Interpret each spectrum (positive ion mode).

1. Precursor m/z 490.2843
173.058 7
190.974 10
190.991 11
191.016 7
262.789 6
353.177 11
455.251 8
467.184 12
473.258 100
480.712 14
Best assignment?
Best ion formula, uncertain: C20H44NO12+. Another ion of the same compound would help confirm this. (p = 0.67). tR 5.4 min.
Peak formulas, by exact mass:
  473.258 = C20H41O12+ loss of NH3

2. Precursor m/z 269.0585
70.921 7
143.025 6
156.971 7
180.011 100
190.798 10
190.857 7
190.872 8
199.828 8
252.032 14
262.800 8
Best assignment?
C11H13N2O4S+; most likely C11H12N2O4S as [M+H]+. No structure assigned. (p = 0.72). tR 4.4 min.
Peak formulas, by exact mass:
  252.032 = C11H10NO4S+ loss of NH3
  180.011 = C8H6NO2S+ loss of C3H7NO2

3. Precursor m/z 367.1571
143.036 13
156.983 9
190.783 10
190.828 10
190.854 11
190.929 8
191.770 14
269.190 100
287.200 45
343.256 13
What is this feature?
Best ion formula, uncertain: C19H27O5S+. (p = 0.61). tR 7.8 min.
Peak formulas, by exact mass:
  287.200 = C19H27O2+ loss of SO3
  269.190 = C19H25O+ loss of H2O4S

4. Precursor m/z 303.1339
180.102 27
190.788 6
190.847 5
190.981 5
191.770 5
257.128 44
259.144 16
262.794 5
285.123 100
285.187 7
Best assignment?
C16H19N2O4+; most likely C16H18N2O4 as [M+H]+. No structure assigned. (p = 0.83). tR 7.0 min.
Peak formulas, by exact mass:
  285.123 = C16H17N2O3+ loss of H2O
  259.144 = C15H19N2O2+ loss of CO2
  257.128 = C15H17N2O2+ loss of CH2O2
  180.102 = C10H14NO2+ loss of C6H5NO2

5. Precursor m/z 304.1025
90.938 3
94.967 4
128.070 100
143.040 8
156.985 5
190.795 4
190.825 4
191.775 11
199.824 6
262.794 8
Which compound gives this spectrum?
Mass differences fit C6H8O6 to 128.070. Tentative formulas, best first: C12H18NO8+ (score 0.24, explains 35%); C13H22NO3S2+ (score 0.14, explains 49%). tR 1.5 min.

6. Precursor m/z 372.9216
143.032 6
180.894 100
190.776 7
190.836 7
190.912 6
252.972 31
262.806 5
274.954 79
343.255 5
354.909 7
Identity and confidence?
Reads as inorganic or metal-containing ion. (p = 0.65). tR 1.1 min.

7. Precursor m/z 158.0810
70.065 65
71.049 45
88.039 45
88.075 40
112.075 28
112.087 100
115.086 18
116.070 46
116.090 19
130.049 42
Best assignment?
The ion is C7H12NO3+. (p = 1.00). tR 1.3 min.
Peak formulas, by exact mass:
  130.049 = C5H8NO3+ loss of C2H4
  116.070 = C5H10NO2+ loss of C2H2O
  112.075 = C6H10NO+ loss of CH2O2
  88.075 = C4H10NO+ loss of C3H2O2
  88.039 = C3H6NO2+ loss of C4H6O
  71.049 = C4H7O+ loss of C3H5NO2
  70.065 = C4H8N+ loss of C3H4O3
Candidates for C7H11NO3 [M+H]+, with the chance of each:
  N-acetylproline, CC(=O)N1CCCC1C(=O)O, p=0.08
  Hydroxyethylclavam, O=C1CC2OC(CCO)CN12, p=0.05
  something else, p=0.87

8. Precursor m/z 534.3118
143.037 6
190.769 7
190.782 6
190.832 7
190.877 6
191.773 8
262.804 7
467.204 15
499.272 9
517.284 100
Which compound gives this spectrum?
Mass differences fit NH3 to 517.284. Tentative formulas, best first: C35H40N3O2+ (score 0.48, explains 27%). tR 5.6 min.

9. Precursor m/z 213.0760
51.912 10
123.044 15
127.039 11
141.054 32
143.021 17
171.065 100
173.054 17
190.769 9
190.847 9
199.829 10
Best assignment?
Mass differences fit C2H2O to 171.065. Tentative formulas, best first: C10H13O5+ (score 0.62, explains 37%). Top candidate: [M+H]+ of C10H12O5. If C10H13O5+: fragments: 171.065 C8H11O4+, 141.054 C7H9O3+, 127.039 C6H7O3+, 123.044 C7H7O2+. tR 4.7 min.

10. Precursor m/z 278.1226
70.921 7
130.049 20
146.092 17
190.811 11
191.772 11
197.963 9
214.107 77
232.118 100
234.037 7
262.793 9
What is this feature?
C11H20NO7+; most likely C11H19NO7 as [M+H]+. No structure assigned. Class: Carboxylic acids and derivatives. (p = 0.85). tR 1.0 min.
Peak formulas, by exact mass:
  232.118 = C10H18NO5+ loss of CH2O2
  214.107 = C10H16NO4+ loss of CH2O2 + H2O
  130.049 = C5H8NO3+ loss of C6H12O4

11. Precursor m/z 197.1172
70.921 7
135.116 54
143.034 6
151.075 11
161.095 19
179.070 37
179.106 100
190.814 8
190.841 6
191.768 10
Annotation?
Likely Loliolide, CC1(C)CC(O)CC2(C)OC(=O)C=C12 (C11H16O3, [M+H]+). Class: Benzofurans. (p = 0.82). tR 5.3 min.
Peak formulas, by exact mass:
  179.106 = C11H15O2+ loss of H2O
  161.095 = C11H13O+ loss of 2 H2O
  151.075 = C9H11O2+ loss of C2H6O
  135.116 = C10H15+ loss of CH2O3
Candidates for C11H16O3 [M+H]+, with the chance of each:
  Loliolide, CC1(C)CC(O)CC2(C)OC(=O)C=C12, p=0.82
  something else, p=0.18

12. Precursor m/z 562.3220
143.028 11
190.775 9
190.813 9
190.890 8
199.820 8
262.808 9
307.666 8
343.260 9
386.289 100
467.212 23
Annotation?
Best ion formula, uncertain: C27H48NO11+. Another ion of the same compound would help confirm this. (p = 0.89). tR 7.7 min.
Peak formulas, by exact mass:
  386.289 = C21H40NO5+ loss of C6H8O6

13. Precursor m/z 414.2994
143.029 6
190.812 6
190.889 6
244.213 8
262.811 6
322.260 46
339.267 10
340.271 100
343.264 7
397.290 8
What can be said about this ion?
The ion is C26H40NO3+. This scan alone may not settle the call. Much of the strong signal is not assigned to this ion. tR 9.0 min.

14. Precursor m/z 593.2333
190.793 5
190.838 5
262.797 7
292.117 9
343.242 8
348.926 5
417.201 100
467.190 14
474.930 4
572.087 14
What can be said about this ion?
Mass differences fit C6H8O6 to 417.201. Tentative formulas, best first: C28H37N2O12+ (score 0.15, explains 40%). tR 7.3 min.

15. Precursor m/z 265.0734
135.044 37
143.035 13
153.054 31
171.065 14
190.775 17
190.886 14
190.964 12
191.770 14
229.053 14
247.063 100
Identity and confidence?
Mass differences fit H2O to 247.063, 2 H2O to 229.053. Tentative formulas, best first: C13H14ClN2O2+ (score 0.69, explains 38%); C10H17O6S+ (score 0.19, explains 43%); C12H14N2O3P+ (score 0.12, explains 38%). Top candidate: [M+H]+ of C13H13ClN2O2. If C13H14ClN2O2+: assigned ions: 247.063 C13H12ClN2O+, 229.053 C13H10ClN2+, 135.044 C8H7O2+. tR 2.3 min.

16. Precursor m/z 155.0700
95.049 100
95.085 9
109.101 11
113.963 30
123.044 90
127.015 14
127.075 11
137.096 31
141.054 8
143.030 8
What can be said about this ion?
C8H11O3+; most likely C8H10O3 as [M+H]+. No structure assigned. (p = 0.87). tR 7.1 min.
Peak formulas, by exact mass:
  141.054 = C7H9O3+ loss of CH2
  127.075 = C7H11O2+ loss of CO
  123.044 = C7H7O2+ loss of CH4O
  95.049 = C6H7O+ loss of C2H4O2
Candidates, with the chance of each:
  Syringol, COc1cccc(OC)c1O as [M+H]+, p=0.32
  3,5-dimethoxyphenol, COc1cc(O)cc(OC)c1 as [M+H]+, p=0.04
  4S,5S-Talactone C, COC1=CC(=O)OC1C(C)CO as [M+H-H2O]+, p=0.03
  something else, p=0.61

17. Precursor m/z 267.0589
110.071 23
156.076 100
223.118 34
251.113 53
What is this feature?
The ion is C9H12N2NaO6+. Another ion of the same compound would help confirm this. Much of the strong signal is not assigned to this ion. tR 1.3 min.

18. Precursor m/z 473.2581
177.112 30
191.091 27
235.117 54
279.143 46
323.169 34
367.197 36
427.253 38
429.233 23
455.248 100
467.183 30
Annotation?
Best ion formula, uncertain: C20H41O12+. (p = 0.84). tR 5.4 min.
Peak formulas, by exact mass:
  455.248 = C20H39O11+ loss of H2O
  429.233 = C18H37O11+ loss of C2H4O
  427.253 = C19H39O10+ loss of CH2O2
  367.197 = C16H31O9+ loss of C4H10O3
  323.169 = C14H27O8+ loss of C6H14O4
  279.143 = C12H23O7+ loss of C8H18O5
  235.117 = C10H19O6+
  191.091 = C8H15O5+
  177.112 = C8H17O4+

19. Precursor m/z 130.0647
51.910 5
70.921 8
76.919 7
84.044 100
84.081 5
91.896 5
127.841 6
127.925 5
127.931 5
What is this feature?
Best ion formula, uncertain: C9H8N+. May be an in-source fragment. Much of the strong signal is not assigned to this ion. tR 6.4 min.

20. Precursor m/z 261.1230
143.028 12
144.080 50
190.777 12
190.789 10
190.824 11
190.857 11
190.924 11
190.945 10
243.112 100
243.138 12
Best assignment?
C14H17N2O3+; most likely C14H16N2O3 as [M+H]+. No structure assigned. (p = 0.82). tR 6.7 min.
Peak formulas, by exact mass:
  243.112 = C14H15N2O2+ loss of H2O
  144.080 = C10H10N+ loss of C4H7NO3

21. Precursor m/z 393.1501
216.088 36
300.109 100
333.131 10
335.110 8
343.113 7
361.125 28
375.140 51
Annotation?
Tentatively COC(=O)NC(C(=O)OC)C(O)Cc1c(C)nc2n(C)c3nc[nH]c3c(=O)n12 (C16H20N6O6, [M+H]+). (p = 0.60). tR 4.8 min.
Peak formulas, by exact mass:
  375.140 = C16H19N6O5+ loss of H2O
  361.125 = C15H17N6O5+ loss of CH4O
  343.113 = C15H15N6O4+ loss of CH6O2
  335.110 = C13H15N6O5+ loss of C3H6O
  300.109 = C14H14N5O3+ loss of C2H7NO3
  216.088 = C10H10N5O+ loss of C6H11NO5
Candidates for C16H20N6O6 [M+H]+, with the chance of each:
  COC(=O)NC(C(=O)OC)C(O)Cc1c(C)nc2n(C)c3nc[nH]c3c(=O)n12, p=0.60
  COC(=O)NC(CC(O)c1c(C)nc2n(C)c3nc[nH]c3c(=O)n12)C(=O)OC (in silico), p=0.03
  something else, p=0.37

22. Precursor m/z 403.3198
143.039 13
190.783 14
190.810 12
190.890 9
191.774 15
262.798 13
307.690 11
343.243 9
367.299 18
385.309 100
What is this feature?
C26H43O3+; most likely C26H42O3 as [M+H]+. No structure assigned. (p = 0.85). tR 8.3 min.
Peak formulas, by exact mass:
  385.309 = C26H41O2+ loss of H2O
  367.299 = C26H39O+ loss of 2 H2O
Candidates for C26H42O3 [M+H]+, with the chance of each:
  CC(=O)C12CCCCC1CC1C3CC(C)C4(O)CC(O)CCC4(C)C3CCC12C, p=0.29
  CC(CCCC(C)(C)O)C1CCC2C(=CC=C3CC(O)CCC3=O)CCCC21C, p=0.20
  something else, p=0.51

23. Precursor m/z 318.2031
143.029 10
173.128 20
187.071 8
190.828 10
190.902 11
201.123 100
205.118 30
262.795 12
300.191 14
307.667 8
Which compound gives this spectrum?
Mass differences fit H2O to 300.191. Tentative formulas, best first: C14H28N3O5+ (score 0.33, explains 46%). tR 4.0 min.

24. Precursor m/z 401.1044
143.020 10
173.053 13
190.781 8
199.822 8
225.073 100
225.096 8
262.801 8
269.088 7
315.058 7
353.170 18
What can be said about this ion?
Mass differences fit C6H8O6 to 225.073. tR 1.7 min.

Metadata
Species: Homo sapiens
Instrument: LTQ Orbitrap
Sample metadata: material: urine; treatment: bilberry (Vaccinium myrtillus) supplement; method: positive ionization, DDA, LTQ Orbitrap; time: 48 h
Dataset: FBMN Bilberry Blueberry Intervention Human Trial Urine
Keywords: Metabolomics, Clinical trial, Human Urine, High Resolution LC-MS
